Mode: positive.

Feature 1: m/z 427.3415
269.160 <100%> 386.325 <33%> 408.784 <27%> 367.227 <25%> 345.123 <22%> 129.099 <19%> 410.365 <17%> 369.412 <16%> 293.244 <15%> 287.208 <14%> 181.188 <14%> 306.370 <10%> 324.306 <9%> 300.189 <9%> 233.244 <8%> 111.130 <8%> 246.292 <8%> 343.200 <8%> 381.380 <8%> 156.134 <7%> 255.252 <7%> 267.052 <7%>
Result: Composition C23H48NaO5+; not identified further. Another ion of the same compound would help confirm this. Observed at 10.5 min.

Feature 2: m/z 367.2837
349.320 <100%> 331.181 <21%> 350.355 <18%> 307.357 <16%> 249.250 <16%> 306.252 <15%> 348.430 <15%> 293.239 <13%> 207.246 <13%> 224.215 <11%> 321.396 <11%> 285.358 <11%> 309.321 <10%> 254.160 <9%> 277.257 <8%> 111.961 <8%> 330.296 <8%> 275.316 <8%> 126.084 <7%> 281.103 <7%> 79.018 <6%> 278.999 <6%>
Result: Composition C20H40NaO4+; not identified further. Another ion of the same compound would help confirm this. Much of the strong signal is not assigned to this ion. Observed at 10.5 min.

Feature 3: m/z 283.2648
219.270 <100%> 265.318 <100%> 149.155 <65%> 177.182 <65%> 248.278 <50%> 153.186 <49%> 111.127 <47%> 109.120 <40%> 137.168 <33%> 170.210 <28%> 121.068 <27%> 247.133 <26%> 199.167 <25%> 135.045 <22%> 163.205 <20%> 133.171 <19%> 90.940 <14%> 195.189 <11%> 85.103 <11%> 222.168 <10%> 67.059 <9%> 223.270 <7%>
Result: Composition C18H35O2+; not identified further. This scan alone may not settle the call. Much of the strong signal is not assigned to this ion. Observed at 10.5 min.

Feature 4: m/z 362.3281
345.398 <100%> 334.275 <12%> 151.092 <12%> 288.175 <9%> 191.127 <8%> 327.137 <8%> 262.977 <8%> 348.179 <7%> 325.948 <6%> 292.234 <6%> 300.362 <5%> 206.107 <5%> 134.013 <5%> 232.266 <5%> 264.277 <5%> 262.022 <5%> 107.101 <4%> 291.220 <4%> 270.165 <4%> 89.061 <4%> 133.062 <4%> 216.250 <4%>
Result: Ion formula probably C20H44NO4+. Another ion of the same compound would help confirm this. Much of the strong signal is not assigned to this ion. Observed at 10.6 min.

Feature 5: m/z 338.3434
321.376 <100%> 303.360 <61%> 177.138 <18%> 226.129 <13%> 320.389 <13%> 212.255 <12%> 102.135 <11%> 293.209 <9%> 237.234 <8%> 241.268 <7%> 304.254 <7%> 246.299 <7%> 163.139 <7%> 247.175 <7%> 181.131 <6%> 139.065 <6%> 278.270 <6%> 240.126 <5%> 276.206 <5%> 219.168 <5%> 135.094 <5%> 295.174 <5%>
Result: Composition C22H44NO+; not identified further. This scan alone may not settle the call. Much of the strong signal is not assigned to this ion. Observed at 10.6 min.

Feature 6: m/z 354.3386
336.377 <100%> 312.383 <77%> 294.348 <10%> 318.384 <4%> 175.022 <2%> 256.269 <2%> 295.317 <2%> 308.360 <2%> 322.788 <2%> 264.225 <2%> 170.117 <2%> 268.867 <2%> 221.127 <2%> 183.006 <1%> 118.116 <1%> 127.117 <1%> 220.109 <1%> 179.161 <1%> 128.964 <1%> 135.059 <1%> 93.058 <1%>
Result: Ion formula probably C22H44NO2+. This scan alone may not settle the call. Much of the strong signal is not assigned to this ion. Observed at 10.6 min.

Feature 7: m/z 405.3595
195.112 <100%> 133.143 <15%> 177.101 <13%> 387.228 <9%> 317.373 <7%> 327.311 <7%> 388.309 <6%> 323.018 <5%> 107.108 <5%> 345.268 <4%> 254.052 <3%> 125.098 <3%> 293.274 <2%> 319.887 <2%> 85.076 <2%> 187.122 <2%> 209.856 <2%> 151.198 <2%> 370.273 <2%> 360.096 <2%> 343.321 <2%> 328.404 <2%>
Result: Composition C23H49O5+; not identified further. This scan alone may not settle the call. Much of the strong signal is not assigned to this ion. Observed at 10.6 min.

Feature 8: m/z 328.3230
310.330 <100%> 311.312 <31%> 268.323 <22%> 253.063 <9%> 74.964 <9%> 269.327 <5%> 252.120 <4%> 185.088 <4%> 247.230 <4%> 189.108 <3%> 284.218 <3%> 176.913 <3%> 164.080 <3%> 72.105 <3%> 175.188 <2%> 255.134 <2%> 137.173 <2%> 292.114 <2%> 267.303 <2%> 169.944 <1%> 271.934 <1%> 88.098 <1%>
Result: Ion formula probably C20H42NO2+. Much of the strong signal is not assigned to this ion. Observed at 10.7 min.

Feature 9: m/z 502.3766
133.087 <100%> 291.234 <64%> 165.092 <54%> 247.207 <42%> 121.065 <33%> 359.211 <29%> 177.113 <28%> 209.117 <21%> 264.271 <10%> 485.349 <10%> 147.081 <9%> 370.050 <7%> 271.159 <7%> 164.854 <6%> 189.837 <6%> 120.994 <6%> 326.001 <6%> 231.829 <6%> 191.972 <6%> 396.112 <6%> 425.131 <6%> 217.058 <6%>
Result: Peaks explained: 247.207 C17H27O+, 165.092 C10H13O2+. [M+NH4]+ of C27H48O7; a weak lead is CCCCCCCCCc1ccc(OCCOCCOCCOCCOCCOCCO)cc1 or something close to it. Class: Benzene and substituted derivatives. (p = 0.51). Observed at 10.7 min.
Possible structures for C27H48O7 [M+NH4]+ (probability): 0.37 CCCCCCCCCc1ccc(OCCOCCOCCOCCOCCOCCO)cc1; 0.29 CCCCCCC(C)(C)c1ccc(OCCOCCOCCOCCOCCOCCO)cc1; 0.04 CCC(C)CCC(CC)c1ccc(OCCOCCOCCOCCOCCOCCO)cc1; 0.30 other

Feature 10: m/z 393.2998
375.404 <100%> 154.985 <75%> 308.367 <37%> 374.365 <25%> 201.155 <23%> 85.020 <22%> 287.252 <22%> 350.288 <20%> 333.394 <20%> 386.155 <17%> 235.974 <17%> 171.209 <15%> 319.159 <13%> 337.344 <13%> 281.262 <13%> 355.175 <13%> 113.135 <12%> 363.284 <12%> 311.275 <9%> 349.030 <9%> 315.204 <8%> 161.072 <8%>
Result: Composition C22H42NaO4+; not identified further. Another ion of the same compound would help confirm this. Much of the strong signal is not assigned to this ion. Observed at 10.8 min.

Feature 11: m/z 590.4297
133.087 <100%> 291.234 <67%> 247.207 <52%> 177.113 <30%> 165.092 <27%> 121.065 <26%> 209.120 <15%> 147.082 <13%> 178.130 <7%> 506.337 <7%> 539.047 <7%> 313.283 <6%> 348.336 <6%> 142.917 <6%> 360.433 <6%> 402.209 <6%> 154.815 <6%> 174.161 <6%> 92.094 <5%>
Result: Assigned ions: 291.234 C19H31O2+, 247.207 C17H27O+, 165.092 C10H13O2+, 121.065 C8H9O+. [M+NH4]+ of C31H56O9; a weak lead is CCCCCCCCCc1ccc(OCCOCCOCCOCCOCCOCCOCCOCCO)cc1 or something close to it. (p = 0.52). Observed at 10.8 min.
Possible structures for C31H56O9 [M+NH4]+ (probability): 0.34 CCCCCCCCCc1ccc(OCCOCCOCCOCCOCCOCCOCCOCCO)cc1; 0.04 CCC(C)CCC(CC)c1ccc(OCCOCCOCCOCCOCCOCCOCCOCCO)cc1; 0.04 CCCCCCC(C)(C)c1ccc(OCCOCCOCCOCCOCCOCCOCCOCCO)cc1; 0.03 CCCCC(CCCC)c1ccc(OCCOCCOCCOCCOCCOCCOCCOCCO)cc1; 0.55 other

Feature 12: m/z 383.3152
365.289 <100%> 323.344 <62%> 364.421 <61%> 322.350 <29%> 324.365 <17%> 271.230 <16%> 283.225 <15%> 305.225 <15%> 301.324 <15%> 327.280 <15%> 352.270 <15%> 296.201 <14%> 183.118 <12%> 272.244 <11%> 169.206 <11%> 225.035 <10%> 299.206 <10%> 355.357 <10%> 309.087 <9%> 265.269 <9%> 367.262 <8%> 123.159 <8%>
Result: Composition C21H44NaO4+; not identified further. Another ion of the same compound would help confirm this. Much of the strong signal is not assigned to this ion. Observed at 10.8 min.

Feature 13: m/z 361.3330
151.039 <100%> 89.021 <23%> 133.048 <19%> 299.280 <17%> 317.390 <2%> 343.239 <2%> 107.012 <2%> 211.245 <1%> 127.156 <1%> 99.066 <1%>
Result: Composition C21H45O4+; not identified further. This scan alone may not settle the call. Observed at 10.8 min.

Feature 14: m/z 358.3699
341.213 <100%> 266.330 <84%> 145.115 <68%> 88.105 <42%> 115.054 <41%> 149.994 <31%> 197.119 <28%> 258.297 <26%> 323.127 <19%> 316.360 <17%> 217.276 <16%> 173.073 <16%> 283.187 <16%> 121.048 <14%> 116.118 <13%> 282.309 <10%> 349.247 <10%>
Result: Ion formula probably C22H48NO2+. Observed at 10.9 min.

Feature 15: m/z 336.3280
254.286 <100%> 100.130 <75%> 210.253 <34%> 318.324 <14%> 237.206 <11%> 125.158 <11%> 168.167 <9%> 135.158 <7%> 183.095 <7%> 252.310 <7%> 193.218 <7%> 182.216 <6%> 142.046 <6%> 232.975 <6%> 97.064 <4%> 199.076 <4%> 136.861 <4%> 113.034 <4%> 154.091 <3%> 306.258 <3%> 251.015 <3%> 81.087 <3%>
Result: Ion formula probably C22H42NO+. This scan alone may not settle the call. Much of the strong signal is not assigned to this ion. Observed at 10.9 min.

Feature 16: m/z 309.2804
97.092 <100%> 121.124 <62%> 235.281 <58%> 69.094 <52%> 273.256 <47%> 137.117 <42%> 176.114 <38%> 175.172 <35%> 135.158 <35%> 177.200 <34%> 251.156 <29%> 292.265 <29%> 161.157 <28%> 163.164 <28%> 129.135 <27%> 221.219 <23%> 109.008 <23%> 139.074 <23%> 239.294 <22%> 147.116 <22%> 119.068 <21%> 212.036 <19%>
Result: Ion formula probably C20H37O2+. Much of the strong signal is not assigned to this ion. Observed at 10.9 min.

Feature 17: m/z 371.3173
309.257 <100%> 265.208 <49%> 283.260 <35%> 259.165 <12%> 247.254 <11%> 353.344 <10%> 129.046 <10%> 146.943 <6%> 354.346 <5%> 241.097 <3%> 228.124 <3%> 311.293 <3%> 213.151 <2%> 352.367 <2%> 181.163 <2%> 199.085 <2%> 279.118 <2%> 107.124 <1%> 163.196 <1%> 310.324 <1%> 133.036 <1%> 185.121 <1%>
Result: Composition C22H43O4+; not identified further. This scan alone may not settle the call. Much of the strong signal is not assigned to this ion. Observed at 11.0 min.

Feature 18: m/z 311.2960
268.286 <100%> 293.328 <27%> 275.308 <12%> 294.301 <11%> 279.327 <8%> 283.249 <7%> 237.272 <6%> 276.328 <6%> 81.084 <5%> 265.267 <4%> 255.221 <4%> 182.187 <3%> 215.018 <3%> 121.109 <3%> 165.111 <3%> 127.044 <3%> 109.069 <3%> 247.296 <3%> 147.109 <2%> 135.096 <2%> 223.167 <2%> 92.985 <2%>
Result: Ion formula probably C20H39O2+. Much of the strong signal is not assigned to this ion. Observed at 11.0 min.

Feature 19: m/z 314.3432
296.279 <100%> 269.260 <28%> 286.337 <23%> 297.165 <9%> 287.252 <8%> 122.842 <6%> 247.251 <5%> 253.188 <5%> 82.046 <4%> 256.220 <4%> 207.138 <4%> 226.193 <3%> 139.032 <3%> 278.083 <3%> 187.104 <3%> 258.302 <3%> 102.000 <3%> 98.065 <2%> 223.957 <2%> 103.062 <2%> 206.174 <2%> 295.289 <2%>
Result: Ion formula probably C20H44NO+. This scan alone may not settle the call. Much of the strong signal is not assigned to this ion. Observed at 11.1 min.

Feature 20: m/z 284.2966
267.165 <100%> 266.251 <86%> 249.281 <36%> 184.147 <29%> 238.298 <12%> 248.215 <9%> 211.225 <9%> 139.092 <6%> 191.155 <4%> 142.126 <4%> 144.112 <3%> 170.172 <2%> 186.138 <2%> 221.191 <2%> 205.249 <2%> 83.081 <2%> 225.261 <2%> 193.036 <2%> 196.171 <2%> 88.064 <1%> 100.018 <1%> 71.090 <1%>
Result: Composition C18H38NO+; not identified further. This scan alone may not settle the call. Much of the strong signal is not assigned to this ion. Observed at 11.1 min.

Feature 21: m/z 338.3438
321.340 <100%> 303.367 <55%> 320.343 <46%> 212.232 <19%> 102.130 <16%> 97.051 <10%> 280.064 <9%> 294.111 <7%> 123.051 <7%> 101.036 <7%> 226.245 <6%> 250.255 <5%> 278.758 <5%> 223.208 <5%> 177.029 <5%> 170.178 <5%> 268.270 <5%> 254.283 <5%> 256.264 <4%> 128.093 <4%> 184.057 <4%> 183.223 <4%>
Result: Main product ions: 256.264 C16H34NO+, 250.255 C17H32N+, 223.208 C15H27O+. Ion formula probably C22H44NO+. Much of the strong signal is not assigned to this ion. Observed at 11.1 min.

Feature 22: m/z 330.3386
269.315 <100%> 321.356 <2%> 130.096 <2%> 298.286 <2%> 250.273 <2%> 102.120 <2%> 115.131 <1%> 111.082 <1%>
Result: Ion formula probably C20H44NO2+. Much of the strong signal is not assigned to this ion. Observed at 11.2 min.

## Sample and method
Sample origin: Homo sapiens
MS platform: LTQ Orbitrap Velos
Material: cells
Treatment: viral protein S plasmid
Time: 48 h
Strain: HEK293T
Study: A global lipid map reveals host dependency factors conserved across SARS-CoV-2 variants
